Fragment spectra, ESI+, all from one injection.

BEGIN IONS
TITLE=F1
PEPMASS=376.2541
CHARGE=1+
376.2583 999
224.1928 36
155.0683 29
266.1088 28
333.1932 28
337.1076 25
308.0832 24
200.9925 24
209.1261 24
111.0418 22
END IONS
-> Tentative composition C21H34N3O3+. This scan alone may not settle the call. Retention time: 2.1 min.

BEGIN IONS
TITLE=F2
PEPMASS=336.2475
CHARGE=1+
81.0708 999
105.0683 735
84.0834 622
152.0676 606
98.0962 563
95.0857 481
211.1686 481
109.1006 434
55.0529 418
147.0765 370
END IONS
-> Tentative composition C18H35NNaO3+. This ion alone may not settle the call. Retention time: 2.1 min.

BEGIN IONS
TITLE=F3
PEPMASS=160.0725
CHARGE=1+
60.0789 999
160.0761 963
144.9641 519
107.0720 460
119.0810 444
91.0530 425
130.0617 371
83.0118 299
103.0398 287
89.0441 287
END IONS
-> Neutral losses: CH2O to 130.0617. Retention time: 2.2 min.

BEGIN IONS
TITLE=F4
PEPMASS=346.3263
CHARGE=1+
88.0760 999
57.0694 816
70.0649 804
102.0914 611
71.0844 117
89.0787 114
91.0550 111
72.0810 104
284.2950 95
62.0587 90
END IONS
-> Low-mass fragments fit 88.0760 C4H10NO+, 70.0649 C4H8N+, 57.0694 C4H9+. Retention time: 2.2 min.

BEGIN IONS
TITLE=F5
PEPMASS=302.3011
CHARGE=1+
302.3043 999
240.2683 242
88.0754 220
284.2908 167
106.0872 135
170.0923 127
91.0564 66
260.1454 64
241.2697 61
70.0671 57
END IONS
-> Neutral losses: H2O to 284.2908. Tentative composition C18H40NO2+. Retention time: 2.3 min.

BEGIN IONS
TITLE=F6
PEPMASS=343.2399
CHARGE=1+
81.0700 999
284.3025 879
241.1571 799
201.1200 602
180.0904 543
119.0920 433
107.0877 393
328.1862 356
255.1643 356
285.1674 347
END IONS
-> Low-mass fragments fit 81.0700 C6H9+. Retention time: 2.3 min.

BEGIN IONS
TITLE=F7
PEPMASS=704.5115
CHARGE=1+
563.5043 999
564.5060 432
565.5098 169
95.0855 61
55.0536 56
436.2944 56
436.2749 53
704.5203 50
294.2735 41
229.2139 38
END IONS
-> Tentative composition C34H74NO13+. This scan alone may not settle the call. Retention time: 2.3 min.

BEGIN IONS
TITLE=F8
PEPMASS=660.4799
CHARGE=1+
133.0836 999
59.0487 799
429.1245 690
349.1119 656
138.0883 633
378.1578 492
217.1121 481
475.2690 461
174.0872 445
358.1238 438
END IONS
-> Tentative composition C32H70NO12+. This scan alone may not settle the call. Retention time: 2.3 min.

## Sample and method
Sample origin: Antarctic bacteria
Mass spectrometer: Agilent QTOF
Medium: YES
Treatment: untreated control
Study: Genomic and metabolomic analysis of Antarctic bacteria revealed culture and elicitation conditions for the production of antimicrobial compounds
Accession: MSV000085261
